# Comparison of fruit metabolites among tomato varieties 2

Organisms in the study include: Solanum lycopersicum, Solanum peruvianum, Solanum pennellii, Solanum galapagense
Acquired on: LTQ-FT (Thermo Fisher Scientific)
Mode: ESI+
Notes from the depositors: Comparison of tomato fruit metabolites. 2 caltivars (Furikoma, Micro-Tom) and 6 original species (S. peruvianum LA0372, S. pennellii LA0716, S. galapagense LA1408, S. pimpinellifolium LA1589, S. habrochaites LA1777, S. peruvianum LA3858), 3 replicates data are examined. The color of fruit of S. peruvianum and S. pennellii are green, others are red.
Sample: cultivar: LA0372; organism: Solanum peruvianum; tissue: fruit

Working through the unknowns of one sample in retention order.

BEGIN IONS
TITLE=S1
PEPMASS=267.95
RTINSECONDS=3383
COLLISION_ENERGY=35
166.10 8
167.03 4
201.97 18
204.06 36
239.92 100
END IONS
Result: Likely inorganic or metal-containing ion. A better scan would help confirm this. Confidence 0.78.

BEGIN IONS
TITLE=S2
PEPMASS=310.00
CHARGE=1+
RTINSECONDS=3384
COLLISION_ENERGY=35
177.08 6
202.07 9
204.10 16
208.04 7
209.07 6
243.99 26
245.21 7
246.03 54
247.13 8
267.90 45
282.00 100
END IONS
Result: Likely inorganic or metal-containing ion. A better scan would help confirm this. Confidence 0.78.

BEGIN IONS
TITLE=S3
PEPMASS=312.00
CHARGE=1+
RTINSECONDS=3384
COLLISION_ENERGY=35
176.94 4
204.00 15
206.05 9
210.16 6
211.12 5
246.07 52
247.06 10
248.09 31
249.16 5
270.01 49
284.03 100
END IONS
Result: Likely inorganic or metal-containing ion. A better scan would help confirm this. Confidence 0.78.

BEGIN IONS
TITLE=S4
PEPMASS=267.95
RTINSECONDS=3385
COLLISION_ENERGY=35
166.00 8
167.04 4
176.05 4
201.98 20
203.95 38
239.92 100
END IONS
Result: Likely inorganic or metal-containing ion. Confidence 0.80.

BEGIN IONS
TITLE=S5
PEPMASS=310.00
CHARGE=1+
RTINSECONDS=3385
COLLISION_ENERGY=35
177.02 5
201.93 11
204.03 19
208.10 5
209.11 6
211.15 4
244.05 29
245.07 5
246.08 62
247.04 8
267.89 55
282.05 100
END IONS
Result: Likely inorganic or metal-containing ion. A better scan would help confirm this. Confidence 0.78.

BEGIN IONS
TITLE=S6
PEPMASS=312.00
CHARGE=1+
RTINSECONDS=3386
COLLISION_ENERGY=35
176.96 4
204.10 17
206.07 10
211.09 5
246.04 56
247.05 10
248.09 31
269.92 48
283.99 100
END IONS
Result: Likely inorganic or metal-containing ion. A better scan would help confirm this. Confidence 0.78.

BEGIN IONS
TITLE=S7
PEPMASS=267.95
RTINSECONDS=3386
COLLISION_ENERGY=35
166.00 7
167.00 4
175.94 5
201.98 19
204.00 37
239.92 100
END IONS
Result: Likely inorganic or metal-containing ion. A better scan would help confirm this. Confidence 0.78.

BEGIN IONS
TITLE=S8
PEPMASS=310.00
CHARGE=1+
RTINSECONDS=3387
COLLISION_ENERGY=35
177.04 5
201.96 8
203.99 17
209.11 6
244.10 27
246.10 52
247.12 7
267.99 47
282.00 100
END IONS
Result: Likely inorganic or metal-containing ion. A better scan would help confirm this. Confidence 0.78.

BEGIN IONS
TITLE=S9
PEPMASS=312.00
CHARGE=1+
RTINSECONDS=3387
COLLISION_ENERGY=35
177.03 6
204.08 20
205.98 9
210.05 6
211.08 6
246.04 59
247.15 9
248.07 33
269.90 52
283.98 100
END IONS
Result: Likely inorganic or metal-containing ion. A better scan would help confirm this. Confidence 0.78.

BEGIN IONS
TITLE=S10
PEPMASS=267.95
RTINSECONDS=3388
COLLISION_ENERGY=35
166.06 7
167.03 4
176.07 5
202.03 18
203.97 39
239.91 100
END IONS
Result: Likely inorganic or metal-containing ion. A better scan would help confirm this. Confidence 0.78.

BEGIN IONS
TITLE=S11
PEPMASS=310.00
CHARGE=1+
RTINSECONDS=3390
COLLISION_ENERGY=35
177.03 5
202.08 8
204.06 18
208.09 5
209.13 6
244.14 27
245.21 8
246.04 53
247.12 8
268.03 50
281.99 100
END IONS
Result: Likely inorganic or metal-containing ion. A better scan would help confirm this. Confidence 0.78.

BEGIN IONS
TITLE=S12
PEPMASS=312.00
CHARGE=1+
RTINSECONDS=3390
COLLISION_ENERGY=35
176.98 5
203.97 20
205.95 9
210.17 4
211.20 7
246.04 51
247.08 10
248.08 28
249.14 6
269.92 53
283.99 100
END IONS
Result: Likely inorganic or metal-containing ion. A better scan would help confirm this. Confidence 0.78.

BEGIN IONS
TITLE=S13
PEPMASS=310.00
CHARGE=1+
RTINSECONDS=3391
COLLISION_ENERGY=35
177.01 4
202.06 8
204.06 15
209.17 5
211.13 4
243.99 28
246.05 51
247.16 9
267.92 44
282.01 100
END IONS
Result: Likely inorganic or metal-containing ion. A better scan would help confirm this. Confidence 0.78.

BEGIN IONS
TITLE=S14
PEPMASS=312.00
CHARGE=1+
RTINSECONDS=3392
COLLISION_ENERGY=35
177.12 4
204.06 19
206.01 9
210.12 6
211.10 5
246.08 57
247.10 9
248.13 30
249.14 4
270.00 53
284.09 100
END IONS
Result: Likely inorganic or metal-containing ion. A better scan would help confirm this. Confidence 0.78.

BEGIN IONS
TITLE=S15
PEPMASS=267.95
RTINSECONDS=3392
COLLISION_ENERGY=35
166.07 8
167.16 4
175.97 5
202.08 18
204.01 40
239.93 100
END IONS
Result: Likely inorganic or metal-containing ion. A better scan would help confirm this. Confidence 0.78.

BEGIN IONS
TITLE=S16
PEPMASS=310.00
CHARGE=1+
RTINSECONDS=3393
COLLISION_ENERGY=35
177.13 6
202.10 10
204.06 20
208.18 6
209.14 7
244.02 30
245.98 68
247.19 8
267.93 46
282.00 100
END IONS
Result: Likely inorganic or metal-containing ion. A better scan would help confirm this. Confidence 0.78.

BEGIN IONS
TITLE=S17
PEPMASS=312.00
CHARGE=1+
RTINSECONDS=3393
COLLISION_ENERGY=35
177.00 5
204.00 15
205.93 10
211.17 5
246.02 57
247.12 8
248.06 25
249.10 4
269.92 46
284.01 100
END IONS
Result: Likely inorganic or metal-containing ion. A better scan would help confirm this. Confidence 0.78.

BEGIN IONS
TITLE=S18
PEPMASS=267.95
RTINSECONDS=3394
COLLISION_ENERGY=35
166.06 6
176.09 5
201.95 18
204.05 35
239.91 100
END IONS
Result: Likely inorganic or metal-containing ion. A better scan would help confirm this. Confidence 0.77.

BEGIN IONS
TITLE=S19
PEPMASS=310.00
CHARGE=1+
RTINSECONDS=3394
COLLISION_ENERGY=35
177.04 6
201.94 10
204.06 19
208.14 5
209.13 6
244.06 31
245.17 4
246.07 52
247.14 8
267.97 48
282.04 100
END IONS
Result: Likely inorganic or metal-containing ion. A better scan would help confirm this. Confidence 0.78.

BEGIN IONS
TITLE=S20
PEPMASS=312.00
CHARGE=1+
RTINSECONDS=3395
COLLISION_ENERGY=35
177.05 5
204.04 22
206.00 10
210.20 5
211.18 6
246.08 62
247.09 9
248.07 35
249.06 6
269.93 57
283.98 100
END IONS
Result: Likely inorganic or metal-containing ion. A better scan would help confirm this. Confidence 0.78.

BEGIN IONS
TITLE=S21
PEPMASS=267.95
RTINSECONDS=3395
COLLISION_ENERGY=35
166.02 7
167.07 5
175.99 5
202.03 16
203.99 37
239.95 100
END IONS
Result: Likely inorganic or metal-containing ion. A better scan would help confirm this. Confidence 0.78.

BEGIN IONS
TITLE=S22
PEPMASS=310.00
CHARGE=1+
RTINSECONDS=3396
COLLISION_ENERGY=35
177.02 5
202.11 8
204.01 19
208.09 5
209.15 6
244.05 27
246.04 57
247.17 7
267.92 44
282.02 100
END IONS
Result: Likely inorganic or metal-containing ion. A better scan would help confirm this. Confidence 0.78.
